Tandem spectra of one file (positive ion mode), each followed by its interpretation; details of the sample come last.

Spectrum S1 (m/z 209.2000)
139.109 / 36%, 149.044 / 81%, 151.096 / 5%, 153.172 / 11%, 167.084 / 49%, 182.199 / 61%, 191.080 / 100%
Best ion formula, uncertain: C13H25N2+. This scan alone may not settle the call. Some main peaks are unassigned, so the spectrum may be mixed. tR 27.9 min.

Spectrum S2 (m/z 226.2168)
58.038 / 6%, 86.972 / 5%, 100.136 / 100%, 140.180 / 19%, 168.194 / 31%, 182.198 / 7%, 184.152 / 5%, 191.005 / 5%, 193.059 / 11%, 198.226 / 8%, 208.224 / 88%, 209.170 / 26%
Best ion formula, uncertain: C14H28NO+. This scan alone may not settle the call. Some main peaks are unassigned, so the spectrum may be mixed. tR 28.4 min.

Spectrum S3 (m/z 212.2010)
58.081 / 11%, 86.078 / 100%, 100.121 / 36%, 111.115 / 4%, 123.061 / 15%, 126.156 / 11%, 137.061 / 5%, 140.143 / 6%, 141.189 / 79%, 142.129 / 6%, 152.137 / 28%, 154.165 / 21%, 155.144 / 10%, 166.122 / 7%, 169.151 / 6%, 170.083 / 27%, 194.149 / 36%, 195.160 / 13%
Best ion formula, uncertain: C13H26NO+. Some main peaks are unassigned, so the spectrum may be mixed. tR 28.4 min.

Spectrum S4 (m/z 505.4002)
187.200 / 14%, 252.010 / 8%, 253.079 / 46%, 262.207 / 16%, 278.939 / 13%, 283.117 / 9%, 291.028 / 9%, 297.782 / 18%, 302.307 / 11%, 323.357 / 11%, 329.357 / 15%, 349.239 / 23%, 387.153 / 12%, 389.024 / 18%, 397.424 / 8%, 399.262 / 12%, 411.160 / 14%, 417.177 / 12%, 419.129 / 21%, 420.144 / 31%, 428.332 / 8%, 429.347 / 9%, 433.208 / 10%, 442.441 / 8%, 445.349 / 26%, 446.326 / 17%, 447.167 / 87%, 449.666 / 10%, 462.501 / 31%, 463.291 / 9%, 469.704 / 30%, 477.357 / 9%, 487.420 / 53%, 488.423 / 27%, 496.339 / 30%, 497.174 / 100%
Best ion formula, uncertain: C30H53N2O4+. This scan alone may not settle the call. Some main peaks are unassigned, so the spectrum may be mixed. tR 28.5 min.

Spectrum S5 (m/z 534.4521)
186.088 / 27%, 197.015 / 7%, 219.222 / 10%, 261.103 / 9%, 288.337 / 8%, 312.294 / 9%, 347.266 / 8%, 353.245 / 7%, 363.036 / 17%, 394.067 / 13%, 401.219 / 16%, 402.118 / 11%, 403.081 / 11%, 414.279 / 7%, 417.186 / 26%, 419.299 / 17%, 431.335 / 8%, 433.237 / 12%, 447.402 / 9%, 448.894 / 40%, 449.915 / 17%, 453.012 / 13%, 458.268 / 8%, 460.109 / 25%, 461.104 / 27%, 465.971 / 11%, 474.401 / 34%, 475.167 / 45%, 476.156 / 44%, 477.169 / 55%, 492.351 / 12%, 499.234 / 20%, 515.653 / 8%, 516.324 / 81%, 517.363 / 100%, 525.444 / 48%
Best ion formula, uncertain: C33H60NO4+. This scan alone may not settle the call. tR 28.6 min.

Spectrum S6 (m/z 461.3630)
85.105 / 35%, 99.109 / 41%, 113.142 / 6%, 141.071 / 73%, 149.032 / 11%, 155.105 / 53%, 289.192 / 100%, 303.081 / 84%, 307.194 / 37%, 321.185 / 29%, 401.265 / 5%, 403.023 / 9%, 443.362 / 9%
Best ion formula, uncertain: C29H49O4+. This ion alone may not settle the call. Some main peaks are unassigned, so the spectrum may be mixed. tR 28.7 min.

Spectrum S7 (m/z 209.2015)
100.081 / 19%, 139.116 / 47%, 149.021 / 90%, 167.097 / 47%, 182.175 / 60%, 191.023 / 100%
Best ion formula, uncertain: C13H25N2+. This scan alone may not settle the call. Some main peaks are unassigned, so the spectrum may be mixed. tR 28.9 min.

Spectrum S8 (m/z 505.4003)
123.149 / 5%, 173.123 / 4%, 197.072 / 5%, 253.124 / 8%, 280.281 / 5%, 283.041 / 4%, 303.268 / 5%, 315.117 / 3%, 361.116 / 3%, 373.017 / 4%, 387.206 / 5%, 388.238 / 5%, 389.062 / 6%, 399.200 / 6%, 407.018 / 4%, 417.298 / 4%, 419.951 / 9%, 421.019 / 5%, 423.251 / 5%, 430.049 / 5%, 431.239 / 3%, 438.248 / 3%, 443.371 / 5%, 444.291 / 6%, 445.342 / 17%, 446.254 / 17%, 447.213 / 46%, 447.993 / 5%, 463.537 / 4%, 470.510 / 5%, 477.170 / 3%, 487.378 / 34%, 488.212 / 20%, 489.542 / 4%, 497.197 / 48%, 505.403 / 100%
Best ion formula, uncertain: C30H53N2O4+. This scan alone may not settle the call. tR 29.3 min.

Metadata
Acquired on: LTQ Velos ETD
Sample: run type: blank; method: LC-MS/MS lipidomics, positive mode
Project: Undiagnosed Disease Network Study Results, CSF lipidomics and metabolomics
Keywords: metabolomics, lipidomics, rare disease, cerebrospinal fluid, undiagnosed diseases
